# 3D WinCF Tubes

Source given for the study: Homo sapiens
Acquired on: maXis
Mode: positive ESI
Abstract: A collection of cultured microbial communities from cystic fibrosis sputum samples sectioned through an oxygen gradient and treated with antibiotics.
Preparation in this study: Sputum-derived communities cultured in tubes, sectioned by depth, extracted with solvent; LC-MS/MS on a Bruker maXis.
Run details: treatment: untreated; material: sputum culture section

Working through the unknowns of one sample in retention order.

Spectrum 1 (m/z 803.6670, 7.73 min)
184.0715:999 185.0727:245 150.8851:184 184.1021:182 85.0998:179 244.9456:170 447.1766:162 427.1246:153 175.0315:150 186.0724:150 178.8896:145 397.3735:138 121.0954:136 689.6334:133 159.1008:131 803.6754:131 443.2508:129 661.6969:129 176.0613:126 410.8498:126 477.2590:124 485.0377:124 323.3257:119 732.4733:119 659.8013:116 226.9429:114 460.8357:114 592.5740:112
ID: Tentative composition C45H92N2O7P+. A better scan would help confirm this.

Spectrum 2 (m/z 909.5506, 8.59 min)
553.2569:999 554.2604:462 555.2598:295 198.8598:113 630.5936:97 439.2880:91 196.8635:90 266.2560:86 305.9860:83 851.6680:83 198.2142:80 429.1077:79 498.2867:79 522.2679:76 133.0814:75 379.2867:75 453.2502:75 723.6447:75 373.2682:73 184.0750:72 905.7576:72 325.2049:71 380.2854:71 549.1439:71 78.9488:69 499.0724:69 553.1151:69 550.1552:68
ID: A weak lead: PI 38:4, C47H83O13P, [M+Na]+. A better scan would help confirm this. (p = 0.69).
Peak formulas, by exact mass: 439.2880 = C21H43O9+; 373.2682 = C22H38NaO3+

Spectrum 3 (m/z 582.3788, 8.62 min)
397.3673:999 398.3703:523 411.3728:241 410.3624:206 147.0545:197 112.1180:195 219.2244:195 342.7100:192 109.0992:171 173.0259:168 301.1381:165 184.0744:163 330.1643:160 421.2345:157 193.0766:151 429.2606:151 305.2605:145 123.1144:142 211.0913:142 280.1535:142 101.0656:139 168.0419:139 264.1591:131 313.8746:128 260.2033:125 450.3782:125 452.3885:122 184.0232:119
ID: Likely the lipid LPS 22:0 (C28H56NO9P, [M+H]+). A better scan would help confirm this. (p = 0.73).
Peak formulas, by exact mass: 452.3885 = C24H55NO4P+; 450.3782 = C24H52NO6+; 429.2606 = C19H42O8P+; 421.2345 = C20H38O7P+; 410.3624 = C25H48NO3+; 397.3673 = C25H49O3+; 330.1643 = C12H29NO7P+; 301.1381 = C11H26O7P+; 280.1535 = C15H22NO4+; 264.1591 = C15H22NO3+; 184.0232 = C7H6NO5+; 168.0419 = C4H11NO4P+

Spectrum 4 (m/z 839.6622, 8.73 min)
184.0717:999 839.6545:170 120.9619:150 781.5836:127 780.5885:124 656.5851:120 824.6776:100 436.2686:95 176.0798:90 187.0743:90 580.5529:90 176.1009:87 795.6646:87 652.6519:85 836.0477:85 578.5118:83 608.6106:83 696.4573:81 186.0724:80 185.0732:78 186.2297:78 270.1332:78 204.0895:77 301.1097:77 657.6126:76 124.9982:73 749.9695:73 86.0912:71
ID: Likely the lipid PC O-40:5 (C48H88NO7P, [M+NH4]+). (p = 0.74).
Peak formulas, by exact mass: 839.6545 = precursor; 781.5836 = C44H82N2O7P+ loss of C4H10; 780.5885 = C45H83NO7P+ loss of C3H9N; 608.6106 = C43H78N+; 578.5118 = C36H68NO4+; 187.0743 = C12H11O2+

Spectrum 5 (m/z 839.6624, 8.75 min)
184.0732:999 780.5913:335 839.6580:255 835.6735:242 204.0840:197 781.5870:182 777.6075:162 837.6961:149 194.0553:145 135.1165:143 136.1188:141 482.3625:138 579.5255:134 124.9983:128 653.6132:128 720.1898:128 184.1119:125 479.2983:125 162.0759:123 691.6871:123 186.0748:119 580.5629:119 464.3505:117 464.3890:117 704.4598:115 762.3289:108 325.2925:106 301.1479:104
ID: A weak lead: PC O-40:5, C48H88NO7P, [M+NH4]+. (p = 0.64).
Peak formulas, by exact mass: 839.6580 = precursor; 781.5870 = C44H82N2O7P+ loss of C4H10; 780.5913 = C45H83NO7P+ loss of C3H9N; 777.6075 = C47H86O6P+ loss of CH6N2O; 580.5629 = C37H74NO3+; 464.3505 = C24H51NO5P+; 184.1119 = C13H14N+; 162.0759 = C6H12NO4+; 135.1165 = C10H15+

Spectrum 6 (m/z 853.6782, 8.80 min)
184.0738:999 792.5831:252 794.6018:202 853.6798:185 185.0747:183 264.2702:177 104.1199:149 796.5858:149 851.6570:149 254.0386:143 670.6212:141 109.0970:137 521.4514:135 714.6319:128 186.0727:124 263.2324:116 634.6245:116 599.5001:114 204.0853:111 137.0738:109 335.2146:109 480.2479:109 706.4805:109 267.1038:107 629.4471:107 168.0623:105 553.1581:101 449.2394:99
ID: Tentative composition C49H94N2O7P+.

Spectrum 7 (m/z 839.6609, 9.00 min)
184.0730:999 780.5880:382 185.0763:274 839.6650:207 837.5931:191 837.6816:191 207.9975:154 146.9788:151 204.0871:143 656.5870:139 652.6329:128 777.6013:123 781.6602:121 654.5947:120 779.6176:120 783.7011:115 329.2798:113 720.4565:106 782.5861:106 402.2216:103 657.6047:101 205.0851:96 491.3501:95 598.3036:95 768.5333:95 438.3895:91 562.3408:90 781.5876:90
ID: A weak lead: PC O-40:5, C48H88NO7P, [M+NH4]+. A better scan would help confirm this. (p = 0.69).
Peak formulas, by exact mass: 839.6650 = precursor; 781.5876 = C44H82N2O7P+ loss of C4H10; 780.5880 = C45H83NO7P+ loss of C3H9N; 652.6329 = C45H82NO+; 438.3895 = C27H52NO3+; 329.2798 = C18H37N2O3+; 205.0851 = C12H13O3+

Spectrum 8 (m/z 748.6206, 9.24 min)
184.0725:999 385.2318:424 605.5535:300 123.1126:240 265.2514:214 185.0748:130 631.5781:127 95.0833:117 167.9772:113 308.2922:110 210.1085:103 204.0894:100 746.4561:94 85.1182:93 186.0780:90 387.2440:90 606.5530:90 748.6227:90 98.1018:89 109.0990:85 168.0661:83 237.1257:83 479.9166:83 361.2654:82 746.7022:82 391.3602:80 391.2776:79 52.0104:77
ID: Tentative composition C42H87NO7P+. (p = 0.74).
Peak formulas, by exact mass: 748.6227 = precursor; 631.5781 = C38H80O4P+; 606.5530 = C35H77NO4P+; 605.5535 = C39H73O4+; 385.2318 = C17H38O7P+; 308.2922 = C20H38NO+; 265.2514 = C18H33O+; 168.0661 = C8H10NO3+

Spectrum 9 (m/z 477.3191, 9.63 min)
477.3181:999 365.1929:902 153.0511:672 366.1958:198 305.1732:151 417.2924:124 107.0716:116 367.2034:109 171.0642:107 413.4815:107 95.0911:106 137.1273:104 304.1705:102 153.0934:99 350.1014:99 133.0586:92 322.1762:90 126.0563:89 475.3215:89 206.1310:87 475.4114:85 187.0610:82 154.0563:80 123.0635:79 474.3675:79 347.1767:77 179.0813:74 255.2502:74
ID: Likely formula C26H46O6 ([M+Na]+, ion C26H46NaO6+). A better scan would help confirm this. (p = 0.84).
Peak formulas, by exact mass: 477.3181 = precursor; 417.2924 = C24H42NaO4+ loss of C2H4O2; 365.1929 = C18H30NaO6+; 305.1732 = C16H26NaO4+; 187.0610 = C8H11O5+; 171.0642 = C8H11O4+; 153.0511 = C6H10NaO3+; 123.0635 = C4H11O4+

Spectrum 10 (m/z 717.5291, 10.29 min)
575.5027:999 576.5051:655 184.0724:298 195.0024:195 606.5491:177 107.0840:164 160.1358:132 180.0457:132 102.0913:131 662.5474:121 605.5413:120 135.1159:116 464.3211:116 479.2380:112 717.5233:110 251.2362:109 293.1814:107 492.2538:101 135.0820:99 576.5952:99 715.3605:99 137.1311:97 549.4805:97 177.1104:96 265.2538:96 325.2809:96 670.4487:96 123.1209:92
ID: Tentative composition C39H75NO8P+. What was isolated is the M+1 isotope of that ion. (p = 0.53)

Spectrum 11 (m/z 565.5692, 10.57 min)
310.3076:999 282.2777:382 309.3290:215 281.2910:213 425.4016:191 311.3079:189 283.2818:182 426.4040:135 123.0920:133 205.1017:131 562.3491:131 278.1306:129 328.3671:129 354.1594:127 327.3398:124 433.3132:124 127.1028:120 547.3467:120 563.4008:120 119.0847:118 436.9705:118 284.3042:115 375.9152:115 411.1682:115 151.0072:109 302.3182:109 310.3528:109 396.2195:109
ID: Ion formula C36H73N2O2+; adduct and structure open. A better scan would help confirm this.

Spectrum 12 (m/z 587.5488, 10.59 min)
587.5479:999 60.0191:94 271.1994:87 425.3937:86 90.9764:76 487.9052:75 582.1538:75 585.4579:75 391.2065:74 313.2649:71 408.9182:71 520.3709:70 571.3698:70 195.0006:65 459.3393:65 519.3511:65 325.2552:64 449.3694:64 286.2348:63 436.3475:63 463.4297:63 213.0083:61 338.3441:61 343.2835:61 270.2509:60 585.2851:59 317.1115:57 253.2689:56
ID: Tentative composition C36H72N2NaO2+. Another ion of the same compound would help confirm this.

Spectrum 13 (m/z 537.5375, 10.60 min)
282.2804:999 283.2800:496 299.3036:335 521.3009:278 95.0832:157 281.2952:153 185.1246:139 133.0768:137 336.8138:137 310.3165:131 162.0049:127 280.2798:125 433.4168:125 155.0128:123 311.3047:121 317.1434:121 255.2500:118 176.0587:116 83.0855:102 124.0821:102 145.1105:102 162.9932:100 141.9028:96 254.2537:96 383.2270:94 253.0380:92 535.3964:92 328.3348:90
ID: Tentative composition C34H69N2O2+. A better scan would help confirm this.

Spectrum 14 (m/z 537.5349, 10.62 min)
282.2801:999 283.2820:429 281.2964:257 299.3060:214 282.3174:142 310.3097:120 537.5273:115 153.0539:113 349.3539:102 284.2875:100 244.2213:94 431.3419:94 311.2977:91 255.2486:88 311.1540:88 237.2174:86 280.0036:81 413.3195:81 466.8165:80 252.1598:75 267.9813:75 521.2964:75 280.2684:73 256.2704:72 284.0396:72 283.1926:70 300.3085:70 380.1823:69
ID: Tentative composition C34H69N2O2+. (p = 0.59).
Ranked candidates for C34H68N2O2 [M+H]+: 29% N-[2-(hexadecanoylamino)ethyl]hexadecanamide, CCCCCCCCCCCCCCCC(=O)NCCNC(=O)CCCCCCCCCCCCCCC; 71% other
Peak formulas, by exact mass: 537.5273 = precursor; 349.3539 = C23H45N2+; 310.3097 = C20H40NO+; 299.3060 = C18H39N2O+; 282.2801 = C18H36NO+; 281.2964 = C18H37N2+

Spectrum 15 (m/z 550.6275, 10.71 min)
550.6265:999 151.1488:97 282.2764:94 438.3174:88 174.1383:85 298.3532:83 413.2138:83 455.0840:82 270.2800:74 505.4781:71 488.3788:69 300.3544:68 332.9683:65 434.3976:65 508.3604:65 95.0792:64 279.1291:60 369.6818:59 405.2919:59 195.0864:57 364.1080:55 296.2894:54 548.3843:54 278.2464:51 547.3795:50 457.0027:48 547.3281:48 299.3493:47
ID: Tentative composition C38H80N+.
